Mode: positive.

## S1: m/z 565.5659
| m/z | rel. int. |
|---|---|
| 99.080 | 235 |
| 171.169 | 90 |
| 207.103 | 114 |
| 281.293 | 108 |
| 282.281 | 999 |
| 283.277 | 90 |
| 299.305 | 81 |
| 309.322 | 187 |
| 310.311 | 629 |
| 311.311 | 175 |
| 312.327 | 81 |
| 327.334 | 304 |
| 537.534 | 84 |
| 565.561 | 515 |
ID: Tentative composition C36H73N2O2+. Elutes at 0.5 min.

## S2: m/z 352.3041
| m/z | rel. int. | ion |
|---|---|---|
| 89.059 | 122 |  |
| 133.086 | 75 |  |
| 151.097 | 38 |  |
| 195.125 | 237 |  |
| 196.127 | 47 |  |
| 335.210 | 52 |  |
| 335.279 | 999 | C18H39O5+ |
| 336.253 | 31 |  |
| 336.285 | 130 |  |
| 352.304 | 38 | C18H42NO5+ (precursor) |
ID: Tentative composition C18H42NO5+. This spectrum alone may not be enough to confirm it. (p = 0.54). Elutes at 0.3 min.
Structure candidates for C18H38O5 [M+NH4]+, most likely first: 0.14 2-[2-[2-(2-decoxyethoxy)ethoxy]ethoxy]ethanol, CCCCCCCCCCOCCOCCOCCOCCO | 0.08 2-[2-[2-(2-decan-2-yloxyethoxy)ethoxy]ethoxy]ethanol, CCCCCCCCC(C)OCCOCCOCCOCCO | 0.78 something else

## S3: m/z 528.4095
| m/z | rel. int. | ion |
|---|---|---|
| 83.085 | 24 | C6H11+ |
| 85.100 | 59 | C6H13+ |
| 89.058 | 123 |  |
| 99.114 | 24 |  |
| 133.085 | 228 | C6H13O3+ |
| 134.087 | 23 |  |
| 177.113 | 55 | C8H17O4+ |
| 273.244 | 22 | C16H33O3+ |
| 327.196 | 25 |  |
| 371.226 | 37 | C16H35O9+ |
| 511.381 | 328 | C26H55O9+ |
| 512.385 | 65 |  |
| 513.398 | 33 |  |
| 528.410 | 999 | C26H58NO9+ (precursor) |
ID: [M+NH4]+ of C26H54O9; a weak lead is CCCCCCCCCCOCCOCCOCCOCCOCCOCCOCCOCCO or something close to it. Likely class: Organooxygen compounds. (p = 0.57). Elutes at 0.3 min.
Structure candidates for C26H54O9 [M+NH4]+, most likely first: 0.57 CCCCCCCCCCOCCOCCOCCOCCOCCOCCOCCOCCO | 0.04 CC(C)CCCCCCCOCCOCCOCCOCCOCCOCCOCCOCCO | 0.39 something else

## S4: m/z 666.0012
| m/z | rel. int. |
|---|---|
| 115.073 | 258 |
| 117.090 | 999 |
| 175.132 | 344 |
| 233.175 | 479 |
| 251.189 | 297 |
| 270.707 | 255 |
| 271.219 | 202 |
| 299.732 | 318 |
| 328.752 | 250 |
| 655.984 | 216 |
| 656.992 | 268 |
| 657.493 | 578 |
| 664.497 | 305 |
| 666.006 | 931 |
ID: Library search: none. No confident formula. Elutes at 0.4 min.

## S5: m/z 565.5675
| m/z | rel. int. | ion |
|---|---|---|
| 157.119 | 90 |  |
| 281.297 | 100 | C18H37N2+ |
| 282.241 | 114 | C17H32NO2+ |
| 282.279 | 510 | C18H36NO+ |
| 283.279 | 86 |  |
| 295.240 | 47 |  |
| 299.306 | 112 | C18H39N2O+ |
| 309.324 | 131 | C20H41N2+ |
| 310.311 | 310 | C20H40NO+ |
| 311.313 | 80 |  |
| 327.333 | 106 |  |
| 551.441 | 75 |  |
| 563.506 | 61 |  |
| 565.569 | 999 | C36H73N2O2+ (precursor) |
ID: Tentative composition C36H73N2O2+. (p = 0.57). Elutes at 0.4 min.
Structure candidates for C36H72N2O2 [M+H]+, most likely first: 0.37 N-[2-(hexadecanoylamino)ethyl]octadecanamide, CCCCCCCCCCCCCCCCCC(=O)NCCNC(=O)CCCCCCCCCCCCCCC | 0.04 N-[4-(hexadecanoylamino)butyl]hexadecanamide, CCCCCCCCCCCCCCCC(=O)NCCCCNC(=O)CCCCCCCCCCCCCCC | 0.59 something else

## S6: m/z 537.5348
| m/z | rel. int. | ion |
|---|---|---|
| 199.180 | 43 | C11H23N2O+ |
| 281.295 | 227 | C18H37N2+ |
| 282.235 | 37 |  |
| 282.279 | 999 | C18H36NO+ |
| 283.282 | 238 |  |
| 299.305 | 246 | C18H39N2O+ |
| 300.304 | 89 |  |
| 537.534 | 658 | C34H69N2O2+ (precursor) |
ID: [M+H]+ of C34H68N2O2; a weak lead is N-[2-(hexadecanoylamino)ethyl]hexadecanamide, CCCCCCCCCCCCCCCC(=O)NCCNC(=O)CCCCCCCCCCCCCCC or something close to it. Likely class: Fatty Acyls. (p = 0.50). Elutes at 0.4 min.
Structure candidates for C34H68N2O2 [M+H]+, most likely first: 0.38 N-[2-(hexadecanoylamino)ethyl]hexadecanamide, CCCCCCCCCCCCCCCC(=O)NCCNC(=O)CCCCCCCCCCCCCCC | 0.62 something else

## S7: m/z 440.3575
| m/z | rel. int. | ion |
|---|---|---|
| 85.099 | 64 |  |
| 89.060 | 123 | C4H9O2+ |
| 133.086 | 167 | C6H13O3+ |
| 141.164 | 61 | C10H21+ |
| 221.139 | 35 |  |
| 283.175 | 131 | C12H27O7+ |
| 423.233 | 32 |  |
| 423.331 | 999 | C22H47O7+ |
| 424.334 | 165 |  |
| 440.360 | 501 | C22H50NO7+ (precursor) |
ID: [M+NH4]+ of C22H46O7; a weak lead is CCCCCCCCCCOCCOCCOCCOCCOCCOCCO or something close to it. Likely class: Organooxygen compounds. (p = 0.52). Elutes at 0.3 min.
Structure candidates for C22H46O7 [M+NH4]+, most likely first: 0.41 CCCCCCCCCCOCCOCCOCCOCCOCCOCCO | 0.05 CC(C)CCCCCCCOCCOCCOCCOCCOCCOCCO | 0.03 CCCCCC(CCC)COCCOCCOCCOCCOCCOCCO | 0.51 something else

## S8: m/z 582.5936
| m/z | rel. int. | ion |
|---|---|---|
| 89.060 | 51 |  |
| 199.038 | 55 |  |
| 281.294 | 183 | C18H37N2+ |
| 282.277 | 999 | C18H36NO+ |
| 283.251 | 91 |  |
| 283.287 | 165 |  |
| 299.303 | 269 | C18H39N2O+ |
| 300.310 | 121 |  |
| 310.313 | 151 |  |
| 537.538 | 459 | C34H69N2O2+ |
| 538.534 | 165 | C33H68N3O2+ |
| 539.551 | 52 | C34H71N2O2+ |
| 565.569 | 129 | C36H73N2O2+ |
| 570.921 | 73 |  |
ID: [M+NH4]+ of C36H72N2O2; a weak lead is N-[2-(hexadecanoylamino)ethyl]octadecanamide, CCCCCCCCCCCCCCCCCC(=O)NCCNC(=O)CCCCCCCCCCCCCCC or something close to it. (p = 0.51). Elutes at 0.4 min.
Structure candidates for C36H72N2O2 [M+NH4]+, most likely first: 0.39 N-[2-(hexadecanoylamino)ethyl]octadecanamide, CCCCCCCCCCCCCCCCCC(=O)NCCNC(=O)CCCCCCCCCCCCCCC | 0.61 something else

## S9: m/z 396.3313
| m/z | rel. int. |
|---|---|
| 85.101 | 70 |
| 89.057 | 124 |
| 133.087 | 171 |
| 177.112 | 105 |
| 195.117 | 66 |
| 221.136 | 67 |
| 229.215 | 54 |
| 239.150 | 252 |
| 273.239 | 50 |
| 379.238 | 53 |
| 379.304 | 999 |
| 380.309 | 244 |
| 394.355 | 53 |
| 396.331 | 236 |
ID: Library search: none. No confident formula. Precursor loses NH3 to 379.304. Fragments with one fitting formula: 85.101 C6H13+. Elutes at 0.3 min.

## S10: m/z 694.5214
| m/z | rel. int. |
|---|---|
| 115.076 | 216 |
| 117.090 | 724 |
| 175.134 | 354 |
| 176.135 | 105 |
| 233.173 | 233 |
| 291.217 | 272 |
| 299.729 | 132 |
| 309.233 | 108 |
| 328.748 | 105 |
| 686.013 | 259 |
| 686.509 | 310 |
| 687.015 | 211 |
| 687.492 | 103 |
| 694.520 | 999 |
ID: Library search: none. No confident formula. Fragments with one fitting formula: 115.076 C6H11O2+. Elutes at 0.5 min.

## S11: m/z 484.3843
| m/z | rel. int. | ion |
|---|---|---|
| 85.100 | 71 | C6H13+ |
| 89.060 | 171 | C4H9O2+ |
| 91.074 | 24 |  |
| 133.084 | 169 | C6H13O3+ |
| 141.164 | 26 |  |
| 177.111 | 26 |  |
| 221.137 | 32 | C10H21O5+ |
| 229.214 | 54 | C14H29O2+ |
| 273.245 | 27 |  |
| 327.200 | 83 | C14H31O8+ |
| 467.358 | 795 | C24H51O8+ |
| 468.362 | 220 |  |
| 482.390 | 26 |  |
| 484.380 | 999 | C24H54NO8+ (precursor) |
ID: [M+NH4]+ of C24H50O8; a weak lead is CCCCCCCCCCOCCOCCOCCOCCOCCOCCOCCO or something close to it. Likely class: Organooxygen compounds. (p = 0.57). Elutes at 0.3 min.
Structure candidates for C24H50O8 [M+NH4]+, most likely first: 0.57 CCCCCCCCCCOCCOCCOCCOCCOCCOCCOCCO | 0.06 CC(C)CCCCCCCOCCOCCOCCOCCOCCOCCOCCO | 0.37 something else

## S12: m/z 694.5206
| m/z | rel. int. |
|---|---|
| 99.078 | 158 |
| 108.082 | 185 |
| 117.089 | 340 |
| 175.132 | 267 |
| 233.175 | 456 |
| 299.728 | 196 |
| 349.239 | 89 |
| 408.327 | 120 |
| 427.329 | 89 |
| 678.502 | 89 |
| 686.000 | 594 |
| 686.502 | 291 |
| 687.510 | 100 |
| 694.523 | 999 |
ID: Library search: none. No confident formula. Elutes at 0.4 min.

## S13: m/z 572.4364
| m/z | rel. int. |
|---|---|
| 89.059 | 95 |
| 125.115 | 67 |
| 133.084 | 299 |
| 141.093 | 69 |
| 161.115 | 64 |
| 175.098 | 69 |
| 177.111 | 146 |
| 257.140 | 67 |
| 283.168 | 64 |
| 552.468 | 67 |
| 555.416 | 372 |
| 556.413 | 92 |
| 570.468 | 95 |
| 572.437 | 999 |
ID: Tentative composition C28H62NO10+. Elutes at 0.3 min.

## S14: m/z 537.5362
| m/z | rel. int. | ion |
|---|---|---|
| 130.159 | 31 |  |
| 133.084 | 37 |  |
| 256.267 | 34 |  |
| 281.293 | 170 | C18H37N2+ |
| 282.278 | 864 | C18H36NO+ |
| 283.284 | 126 |  |
| 284.293 | 57 | C18H38NO+ |
| 299.304 | 172 | C18H39N2O+ |
| 311.271 | 27 |  |
| 493.313 | 27 |  |
| 520.284 | 34 |  |
| 522.436 | 32 |  |
| 534.501 | 32 |  |
| 537.537 | 999 | C34H69N2O2+ (precursor) |
ID: [M+H]+ of C34H68N2O2; a weak lead is N-[2-(hexadecanoylamino)ethyl]hexadecanamide, CCCCCCCCCCCCCCCC(=O)NCCNC(=O)CCCCCCCCCCCCCCC or something close to it. Likely class: Fatty Acyls. (p = 0.52). Elutes at 0.4 min.
Structure candidates for C34H68N2O2 [M+H]+, most likely first: 0.40 N-[2-(hexadecanoylamino)ethyl]hexadecanamide, CCCCCCCCCCCCCCCC(=O)NCCNC(=O)CCCCCCCCCCCCCCC | 0.60 something else

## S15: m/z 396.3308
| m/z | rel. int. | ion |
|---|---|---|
| 89.060 | 119 | C4H9O2+ |
| 133.082 | 132 |  |
| 195.119 | 44 |  |
| 229.214 | 80 |  |
| 239.146 | 112 |  |
| 349.294 | 61 | C19H41O5+ |
| 379.303 | 999 | C20H43O6+ |
| 380.310 | 290 |  |
| 394.350 | 56 |  |
| 396.327 | 167 | C20H46NO6+ (precursor) |
ID: Tentative composition C20H46NO6+. This spectrum alone may not be enough to confirm it. (p = 0.61). Elutes at 0.3 min.
Structure candidates for C20H42O6 [M+NH4]+, most likely first: 0.30 2-[2-[2-[2-(2-decoxyethoxy)ethoxy]ethoxy]ethoxy]ethanol, CCCCCCCCCCOCCOCCOCCOCCOCCO | 0.03 CCCCC(C)CCCCOCCOCCOCCOCCOCCO | 0.67 something else

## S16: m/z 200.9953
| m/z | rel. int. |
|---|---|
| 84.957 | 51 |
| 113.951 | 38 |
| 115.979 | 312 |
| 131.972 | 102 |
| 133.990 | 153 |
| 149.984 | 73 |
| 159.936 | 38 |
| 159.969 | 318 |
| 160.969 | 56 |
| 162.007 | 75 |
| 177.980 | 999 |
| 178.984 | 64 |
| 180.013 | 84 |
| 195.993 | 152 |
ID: Likely inorganic or metal-containing ion. (p = 0.80). Elutes at 0.6 min.

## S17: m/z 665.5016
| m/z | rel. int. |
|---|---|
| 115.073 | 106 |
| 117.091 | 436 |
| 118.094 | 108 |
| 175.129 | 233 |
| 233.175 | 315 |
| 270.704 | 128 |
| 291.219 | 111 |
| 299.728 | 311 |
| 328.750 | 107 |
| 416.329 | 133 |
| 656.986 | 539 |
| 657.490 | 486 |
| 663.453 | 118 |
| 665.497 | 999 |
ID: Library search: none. No confident formula. Elutes at 0.4 min.

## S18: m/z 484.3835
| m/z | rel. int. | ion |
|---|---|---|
| 85.100 | 103 | C6H13+ |
| 87.042 | 52 |  |
| 89.058 | 131 |  |
| 133.084 | 159 | C6H13O3+ |
| 177.110 | 49 |  |
| 229.212 | 43 |  |
| 265.164 | 43 | C12H25O6+ |
| 327.203 | 57 | C14H31O8+ |
| 467.355 | 556 | C24H51O8+ |
| 468.358 | 110 |  |
| 469.372 | 39 |  |
| 476.857 | 29 |  |
| 482.471 | 49 |  |
| 484.381 | 999 | C24H54NO8+ (precursor) |
ID: Tentative composition C24H54NO8+. This spectrum alone may not be enough to confirm it. (p = 0.53). Elutes at 0.3 min.
Structure candidates for C24H50O8 [M+NH4]+, most likely first: 0.22 CCCCCCCCCCC(O)COCCOCCOCCOCCOCCOCCO | 0.78 something else

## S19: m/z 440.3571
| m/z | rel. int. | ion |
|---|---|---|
| 85.100 | 107 | C6H13+ |
| 89.059 | 209 | C4H9O2+ |
| 133.086 | 131 | C6H13O3+ |
| 141.163 | 65 | C10H21+ |
| 177.107 | 61 |  |
| 273.240 | 31 |  |
| 283.175 | 113 | C12H27O7+ |
| 284.177 | 35 |  |
| 423.332 | 999 | C22H47O7+ |
| 424.334 | 234 |  |
| 425.340 | 44 |  |
| 440.358 | 652 | C22H50NO7+ (precursor) |
ID: [M+NH4]+ of C22H46O7; a weak lead is CCCCCCCCCCOCCOCCOCCOCCOCCOCCO or something close to it. Likely class: Organooxygen compounds. (p = 0.52). Elutes at 0.3 min.
Structure candidates for C22H46O7 [M+NH4]+, most likely first: 0.42 CCCCCCCCCCOCCOCCOCCOCCOCCOCCO | 0.05 CC(C)CCCCCCCOCCOCCOCCOCCOCCOCCO | 0.03 CCCCCC(CCC)COCCOCCOCCOCCOCCOCCO | 0.50 something else

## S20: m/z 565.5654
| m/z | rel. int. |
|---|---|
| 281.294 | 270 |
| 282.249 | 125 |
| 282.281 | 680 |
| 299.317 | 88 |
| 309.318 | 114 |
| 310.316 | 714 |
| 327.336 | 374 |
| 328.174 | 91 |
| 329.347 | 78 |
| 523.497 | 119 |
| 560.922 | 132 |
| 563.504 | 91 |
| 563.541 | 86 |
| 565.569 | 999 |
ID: Tentative composition C36H73N2O2+. This ion alone may not settle the call. Elutes at 0.5 min.

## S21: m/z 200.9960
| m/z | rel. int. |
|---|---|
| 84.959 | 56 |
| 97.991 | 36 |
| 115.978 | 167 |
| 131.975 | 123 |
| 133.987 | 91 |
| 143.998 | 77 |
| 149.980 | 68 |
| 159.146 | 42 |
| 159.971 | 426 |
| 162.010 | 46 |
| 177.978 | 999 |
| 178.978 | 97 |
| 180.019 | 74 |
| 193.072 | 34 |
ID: Likely inorganic or metal-containing ion. (p = 0.80). Elutes at 0.6 min.

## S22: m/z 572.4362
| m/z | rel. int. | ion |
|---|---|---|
| 85.101 | 33 | C6H13+ |
| 89.059 | 74 | C4H9O2+ |
| 99.117 | 28 | C7H15+ |
| 117.092 | 18 | C6H13O2+ |
| 133.066 | 24 | C9H9O+ |
| 133.086 | 153 | C6H13O3+ |
| 141.164 | 19 | C10H21+ |
| 177.110 | 30 |  |
| 221.139 | 22 | C10H21O5+ |
| 555.406 | 181 | C28H59O10+ |
| 556.411 | 50 |  |
| 557.427 | 22 |  |
| 570.451 | 21 |  |
| 572.435 | 999 | C28H62NO10+ (precursor) |
ID: C28H62NO10+; most likely C28H58O10 as [M+NH4]+. No structure assigned. (p = 0.74). Elutes at 0.3 min.
Structure candidates for C28H58O10 [M+NH4]+, most likely first: 0.38 CCCCCCCCCCOCCOCCOCCOCCOCCOCCOCCOCCOCCO | 0.62 something else

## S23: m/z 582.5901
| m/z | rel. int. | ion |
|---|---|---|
| 89.057 | 60 |  |
| 281.294 | 189 | C18H37N2+ |
| 282.279 | 682 | C18H36NO+ |
| 283.281 | 99 |  |
| 299.304 | 246 | C18H39N2O+ |
| 300.314 | 91 |  |
| 310.306 | 162 |  |
| 537.534 | 999 | C34H69N2O2+ |
| 538.548 | 353 |  |
| 539.514 | 77 |  |
| 565.571 | 233 |  |
| 567.448 | 94 |  |
| 580.445 | 93 |  |
| 580.542 | 80 |  |
ID: [M+NH4]+ of C36H72N2O2; a weak lead is N-[2-(hexadecanoylamino)ethyl]octadecanamide, CCCCCCCCCCCCCCCCCC(=O)NCCNC(=O)CCCCCCCCCCCCCCC or something close to it. This scan alone may not settle the call. (p = 0.67). Elutes at 0.5 min.
Structure candidates for C36H72N2O2 [M+NH4]+, most likely first: 0.67 N-[2-(hexadecanoylamino)ethyl]octadecanamide, CCCCCCCCCCCCCCCCCC(=O)NCCNC(=O)CCCCCCCCCCCCCCC | 0.33 something else

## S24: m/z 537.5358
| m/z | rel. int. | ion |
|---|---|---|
| 158.191 | 30 |  |
| 281.294 | 134 | C18H37N2+ |
| 282.279 | 999 | C18H36NO+ |
| 283.280 | 239 |  |
| 299.308 | 250 |  |
| 373.201 | 35 |  |
| 453.372 | 47 |  |
| 492.372 | 33 |  |
| 534.501 | 36 |  |
| 535.509 | 39 |  |
| 537.533 | 441 | C34H69N2O2+ (precursor) |
ID: [M+H]+ of C34H68N2O2; a weak lead is N-[2-(hexadecanoylamino)ethyl]hexadecanamide, CCCCCCCCCCCCCCCC(=O)NCCNC(=O)CCCCCCCCCCCCCCC or something close to it. Likely class: Fatty Acyls. This scan alone may not settle the call. (p = 0.67). Elutes at 0.4 min.
Structure candidates for C34H68N2O2 [M+H]+, most likely first: 0.67 N-[2-(hexadecanoylamino)ethyl]hexadecanamide, CCCCCCCCCCCCCCCC(=O)NCCNC(=O)CCCCCCCCCCCCCCC | 0.33 something else

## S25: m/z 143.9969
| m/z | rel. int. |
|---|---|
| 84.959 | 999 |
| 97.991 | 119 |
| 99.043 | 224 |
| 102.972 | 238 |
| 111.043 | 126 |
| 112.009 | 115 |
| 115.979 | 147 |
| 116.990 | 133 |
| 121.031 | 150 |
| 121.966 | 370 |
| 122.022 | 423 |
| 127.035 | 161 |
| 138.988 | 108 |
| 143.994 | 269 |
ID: Likely inorganic or metal-containing ion. This scan alone may not settle the call. (p = 0.78). Elutes at 0.6 min.

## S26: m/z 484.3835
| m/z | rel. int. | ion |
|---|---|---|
| 89.060 | 175 | C4H9O2+ |
| 127.073 | 64 |  |
| 132.076 | 64 |  |
| 133.084 | 265 |  |
| 177.110 | 165 | C8H17O4+ |
| 221.139 | 83 | C10H21O5+ |
| 258.178 | 64 |  |
| 327.191 | 126 |  |
| 467.357 | 999 | C24H51O8+ |
| 468.326 | 126 |  |
| 468.359 | 278 |  |
| 469.358 | 69 |  |
| 482.464 | 73 |  |
| 484.383 | 967 | C24H54NO8+ (precursor) |
ID: [M+NH4]+ of C24H50O8; a weak lead is CCCCCCCCCCOCCOCCOCCOCCOCCOCCOCCO or something close to it. Likely class: Organooxygen compounds. This scan alone may not settle the call. (p = 0.53). Elutes at 0.3 min.
Structure candidates for C24H50O8 [M+NH4]+, most likely first: 0.53 CCCCCCCCCCOCCOCCOCCOCCOCCOCCOCCO | 0.06 CC(C)CCCCCCCOCCOCCOCCOCCOCCOCCOCCO | 0.41 something else

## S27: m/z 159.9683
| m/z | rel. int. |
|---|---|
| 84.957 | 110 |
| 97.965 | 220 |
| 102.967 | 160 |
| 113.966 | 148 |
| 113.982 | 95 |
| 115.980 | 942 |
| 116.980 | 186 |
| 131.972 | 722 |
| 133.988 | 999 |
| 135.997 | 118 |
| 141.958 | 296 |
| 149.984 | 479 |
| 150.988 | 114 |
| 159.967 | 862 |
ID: Likely inorganic or metal-containing ion. (p = 0.80). Elutes at 0.6 min.

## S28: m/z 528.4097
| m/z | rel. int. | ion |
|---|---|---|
| 85.101 | 25 | C6H13+ |
| 89.060 | 45 | C4H9O2+ |
| 133.085 | 96 | C6H13O3+ |
| 177.107 | 42 |  |
| 229.222 | 17 |  |
| 265.164 | 19 | C12H25O6+ |
| 371.228 | 39 | C16H35O9+ |
| 509.396 | 19 |  |
| 511.383 | 342 | C26H55O9+ |
| 512.386 | 80 |  |
| 525.451 | 20 |  |
| 526.433 | 43 |  |
| 526.528 | 20 |  |
| 528.410 | 999 | C26H58NO9+ (precursor) |
ID: C26H58NO9+; most likely C26H54O9 as [M+NH4]+. No structure assigned. Likely class: Organooxygen compounds. (p = 0.88). Elutes at 0.3 min.
Structure candidates for C26H54O9 [M+NH4]+, most likely first: 0.49 CCCCCCCCCCOCCOCCOCCOCCOCCOCCOCCOCCO | 0.05 CC(C)CCCCCCCOCCOCCOCCOCCOCCOCCOCCOCCO | 0.46 something else

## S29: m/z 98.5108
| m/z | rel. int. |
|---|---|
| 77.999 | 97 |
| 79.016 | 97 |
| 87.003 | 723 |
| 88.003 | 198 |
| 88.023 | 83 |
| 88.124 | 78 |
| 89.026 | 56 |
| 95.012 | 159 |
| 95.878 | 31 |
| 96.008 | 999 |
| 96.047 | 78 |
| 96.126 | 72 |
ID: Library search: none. No confident formula. Elutes at 0.5 min.

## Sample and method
Sample origin: Homo sapiens
Instrument: maXis
Run details: a blank or control run
Run details: material: sputum; clinical group: cystic fibrosis; extract: ethyl acetate and methanol; method: Bruker maXis Impact II, C18 reversed-phase LC-MS/MS
Data set: Longitudinal CF Sputum Samples
Keywords: Cystic Fibrosis
